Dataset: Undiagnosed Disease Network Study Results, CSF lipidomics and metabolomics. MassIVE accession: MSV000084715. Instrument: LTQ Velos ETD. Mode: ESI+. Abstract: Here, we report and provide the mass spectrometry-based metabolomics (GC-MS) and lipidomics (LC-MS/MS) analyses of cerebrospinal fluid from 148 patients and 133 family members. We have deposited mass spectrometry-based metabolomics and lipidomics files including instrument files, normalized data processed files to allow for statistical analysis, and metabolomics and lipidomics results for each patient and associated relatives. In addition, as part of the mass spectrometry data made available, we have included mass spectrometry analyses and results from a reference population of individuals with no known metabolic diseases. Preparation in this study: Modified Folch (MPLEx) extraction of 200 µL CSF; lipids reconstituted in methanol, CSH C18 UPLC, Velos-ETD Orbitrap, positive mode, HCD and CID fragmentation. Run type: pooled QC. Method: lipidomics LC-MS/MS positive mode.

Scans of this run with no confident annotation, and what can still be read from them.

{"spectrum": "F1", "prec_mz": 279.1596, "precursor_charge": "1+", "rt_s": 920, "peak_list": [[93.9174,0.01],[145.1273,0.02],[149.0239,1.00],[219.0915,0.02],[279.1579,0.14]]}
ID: C16H23O4+; most likely C16H22O4 as [M+H]+. No structure assigned. Likely class: Benzene and substituted derivatives.
Annotated peaks: 149.0239: C8H5O3+; 279.1579: C16H23O4+ (precursor)
Chance of each structure for C16H22O4 [M+H]+: Dibutyl phthalate, CCCCOC(=O)c1ccccc1C(=O)OCCCC: 0.34; Diisobutyl phthalate, CC(C)COC(=O)c1ccccc1C(=O)OCC(C)C: 0.06; Octyl hydrogen phthalate, CCCCCCCCOC(=O)c1ccccc1C(=O)O: 0.06; not listed: 0.54

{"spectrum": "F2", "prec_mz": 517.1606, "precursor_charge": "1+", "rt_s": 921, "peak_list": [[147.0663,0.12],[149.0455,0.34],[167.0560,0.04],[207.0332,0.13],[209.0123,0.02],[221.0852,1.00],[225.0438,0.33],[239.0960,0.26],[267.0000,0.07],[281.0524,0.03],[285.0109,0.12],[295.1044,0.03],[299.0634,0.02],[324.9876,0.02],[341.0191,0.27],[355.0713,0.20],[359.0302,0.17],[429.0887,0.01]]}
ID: Likely siloxane background ion.

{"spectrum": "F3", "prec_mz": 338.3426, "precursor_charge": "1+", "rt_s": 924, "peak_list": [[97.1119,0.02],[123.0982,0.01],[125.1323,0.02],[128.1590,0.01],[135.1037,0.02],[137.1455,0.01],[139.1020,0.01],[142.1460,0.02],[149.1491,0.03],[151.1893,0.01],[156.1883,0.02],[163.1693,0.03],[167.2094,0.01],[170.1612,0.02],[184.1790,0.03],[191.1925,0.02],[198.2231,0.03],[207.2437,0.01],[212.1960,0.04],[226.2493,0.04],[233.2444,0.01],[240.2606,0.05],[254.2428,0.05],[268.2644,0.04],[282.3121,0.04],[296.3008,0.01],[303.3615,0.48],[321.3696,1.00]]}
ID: Composition C22H44NO+; not identified further. This scan alone may not settle the call. Much of the strong signal is not assigned to this ion.

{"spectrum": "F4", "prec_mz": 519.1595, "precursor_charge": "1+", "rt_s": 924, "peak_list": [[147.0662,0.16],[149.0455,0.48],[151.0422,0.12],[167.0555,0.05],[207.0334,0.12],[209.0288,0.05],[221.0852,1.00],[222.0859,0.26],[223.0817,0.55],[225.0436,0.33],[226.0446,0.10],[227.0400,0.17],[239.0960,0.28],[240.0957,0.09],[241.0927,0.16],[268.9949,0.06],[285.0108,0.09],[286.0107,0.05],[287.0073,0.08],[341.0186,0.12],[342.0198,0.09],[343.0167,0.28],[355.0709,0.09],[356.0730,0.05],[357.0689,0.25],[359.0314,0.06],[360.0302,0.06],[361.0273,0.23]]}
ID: Likely siloxane background ion.

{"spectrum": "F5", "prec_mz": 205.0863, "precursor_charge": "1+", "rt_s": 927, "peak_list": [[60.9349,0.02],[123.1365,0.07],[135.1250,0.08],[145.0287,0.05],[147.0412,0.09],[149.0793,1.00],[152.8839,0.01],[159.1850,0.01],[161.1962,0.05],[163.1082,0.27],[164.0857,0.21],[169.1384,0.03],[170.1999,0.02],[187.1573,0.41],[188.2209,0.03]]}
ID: Ion formula probably C12H13O3+. This scan alone may not settle the call. Much of the strong signal is not assigned to this ion.

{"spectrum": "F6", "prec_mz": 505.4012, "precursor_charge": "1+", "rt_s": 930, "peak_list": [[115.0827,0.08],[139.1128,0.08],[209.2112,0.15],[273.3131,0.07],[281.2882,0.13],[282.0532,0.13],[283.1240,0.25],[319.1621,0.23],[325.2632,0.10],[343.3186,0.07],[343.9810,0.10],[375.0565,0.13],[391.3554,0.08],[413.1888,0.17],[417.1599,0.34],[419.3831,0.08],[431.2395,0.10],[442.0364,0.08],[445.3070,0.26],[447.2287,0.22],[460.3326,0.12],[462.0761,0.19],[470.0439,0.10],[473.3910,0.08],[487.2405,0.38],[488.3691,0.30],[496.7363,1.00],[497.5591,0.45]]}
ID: Ion formula probably C30H53N2O4+. This scan alone may not settle the call. Much of the strong signal is not assigned to this ion.

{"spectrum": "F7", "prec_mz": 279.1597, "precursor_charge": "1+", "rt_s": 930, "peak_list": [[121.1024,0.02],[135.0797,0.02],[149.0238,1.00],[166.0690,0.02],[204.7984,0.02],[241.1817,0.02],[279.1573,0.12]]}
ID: Tentatively Dibutyl phthalate, CCCCOC(=O)c1ccccc1C(=O)OCCCC or a related isomer (C16H22O4, [M+H]+). Likely class: Benzene and substituted derivatives.
Annotated peaks: 149.0238: C8H5O3+; 279.1573: C16H23O4+ (precursor)
Chance of each structure for C16H22O4 [M+H]+: Dibutyl phthalate, CCCCOC(=O)c1ccccc1C(=O)OCCCC: 0.52; Octyl hydrogen phthalate, CCCCCCCCOC(=O)c1ccccc1C(=O)O: 0.05; Diisobutyl phthalate, CC(C)COC(=O)c1ccccc1C(=O)OCC(C)C: 0.05; not listed: 0.38

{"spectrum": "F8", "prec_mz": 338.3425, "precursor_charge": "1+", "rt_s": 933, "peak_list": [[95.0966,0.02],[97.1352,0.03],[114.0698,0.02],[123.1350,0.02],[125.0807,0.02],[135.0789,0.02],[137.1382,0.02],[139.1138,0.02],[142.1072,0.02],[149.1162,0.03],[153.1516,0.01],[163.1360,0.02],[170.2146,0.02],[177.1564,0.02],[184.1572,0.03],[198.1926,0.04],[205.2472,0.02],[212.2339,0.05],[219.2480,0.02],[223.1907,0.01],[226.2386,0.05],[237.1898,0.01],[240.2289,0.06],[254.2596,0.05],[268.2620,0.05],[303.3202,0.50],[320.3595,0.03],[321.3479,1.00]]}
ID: Composition C22H44NO+; not identified further. This scan alone may not settle the call. Much of the strong signal is not assigned to this ion.

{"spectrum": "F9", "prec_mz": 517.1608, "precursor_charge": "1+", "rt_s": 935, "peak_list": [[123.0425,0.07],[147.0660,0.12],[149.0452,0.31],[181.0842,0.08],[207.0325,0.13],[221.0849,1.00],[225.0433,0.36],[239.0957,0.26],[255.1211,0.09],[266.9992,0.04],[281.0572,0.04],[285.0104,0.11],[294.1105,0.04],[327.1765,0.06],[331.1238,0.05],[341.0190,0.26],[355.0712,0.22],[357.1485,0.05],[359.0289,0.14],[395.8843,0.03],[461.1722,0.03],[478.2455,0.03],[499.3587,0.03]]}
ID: Likely siloxane background ion.

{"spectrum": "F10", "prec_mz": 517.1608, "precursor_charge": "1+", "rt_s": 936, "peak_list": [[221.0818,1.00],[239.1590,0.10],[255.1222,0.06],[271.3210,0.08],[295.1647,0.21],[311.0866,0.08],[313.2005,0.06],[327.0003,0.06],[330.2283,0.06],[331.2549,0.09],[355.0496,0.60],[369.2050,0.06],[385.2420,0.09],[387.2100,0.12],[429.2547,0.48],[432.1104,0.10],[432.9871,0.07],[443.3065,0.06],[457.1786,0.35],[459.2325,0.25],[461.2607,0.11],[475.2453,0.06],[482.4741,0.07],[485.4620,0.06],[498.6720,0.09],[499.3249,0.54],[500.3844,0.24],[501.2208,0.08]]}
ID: Likely siloxane background ion. This scan alone may not settle the call.

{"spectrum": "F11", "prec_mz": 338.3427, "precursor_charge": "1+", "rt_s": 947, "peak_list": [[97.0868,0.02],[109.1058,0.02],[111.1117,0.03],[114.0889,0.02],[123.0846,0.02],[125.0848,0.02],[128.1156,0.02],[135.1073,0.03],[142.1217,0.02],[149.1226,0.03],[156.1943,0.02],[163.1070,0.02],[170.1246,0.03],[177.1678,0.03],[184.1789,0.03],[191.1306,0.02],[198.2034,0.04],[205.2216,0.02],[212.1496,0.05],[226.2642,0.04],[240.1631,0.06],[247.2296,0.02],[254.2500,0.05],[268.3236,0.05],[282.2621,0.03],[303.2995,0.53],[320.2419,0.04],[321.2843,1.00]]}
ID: Composition C22H44NO+; not identified further. This scan alone may not settle the call. Much of the strong signal is not assigned to this ion.

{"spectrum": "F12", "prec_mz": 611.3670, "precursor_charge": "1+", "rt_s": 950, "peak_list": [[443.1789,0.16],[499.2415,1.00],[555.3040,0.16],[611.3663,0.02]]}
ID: Ion formula probably C40H52O3P+.
Annotated peaks: 443.1789: C28H28O3P+; 499.2415: C32H36O3P+; 555.3040: C36H44O3P+ (C4H8 lost); 611.3663: C40H52O3P+ (precursor)
Chance of each structure for C40H51O3P [M+H]+: CC(C)(C)c1ccc(OP(Oc2ccc(-c3ccccc3)cc2)Oc2ccc(C(C)(C)C)cc2C(C)(C)C)c(C(C)(C)C)c1 (in silico): 0.10; not listed: 0.90

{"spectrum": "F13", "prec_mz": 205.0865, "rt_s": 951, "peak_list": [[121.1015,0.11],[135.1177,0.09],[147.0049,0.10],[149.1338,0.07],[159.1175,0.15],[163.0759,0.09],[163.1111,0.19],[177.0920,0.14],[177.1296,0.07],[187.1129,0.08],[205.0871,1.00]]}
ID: Ion formula probably C12H13O3+. This scan alone may not settle the call.

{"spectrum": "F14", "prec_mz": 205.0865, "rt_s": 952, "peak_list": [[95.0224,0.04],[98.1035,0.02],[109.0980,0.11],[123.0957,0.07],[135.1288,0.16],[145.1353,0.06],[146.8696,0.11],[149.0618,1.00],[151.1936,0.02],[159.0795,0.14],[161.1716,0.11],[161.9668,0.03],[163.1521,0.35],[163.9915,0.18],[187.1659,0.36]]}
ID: Composition C12H13O3+; not identified further. This scan alone may not settle the call. Much of the strong signal is not assigned to this ion.

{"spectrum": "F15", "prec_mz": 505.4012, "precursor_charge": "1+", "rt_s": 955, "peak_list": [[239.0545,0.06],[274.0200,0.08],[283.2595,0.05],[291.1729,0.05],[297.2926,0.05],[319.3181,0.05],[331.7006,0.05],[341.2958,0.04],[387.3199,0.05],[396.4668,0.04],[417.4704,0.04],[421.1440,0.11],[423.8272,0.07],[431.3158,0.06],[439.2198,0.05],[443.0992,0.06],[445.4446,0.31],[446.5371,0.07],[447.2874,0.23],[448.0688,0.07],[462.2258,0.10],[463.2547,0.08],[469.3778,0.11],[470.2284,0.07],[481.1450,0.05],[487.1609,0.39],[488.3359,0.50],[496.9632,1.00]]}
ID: Ion formula probably C30H53N2O4+. This scan alone may not settle the call. Much of the strong signal is not assigned to this ion.
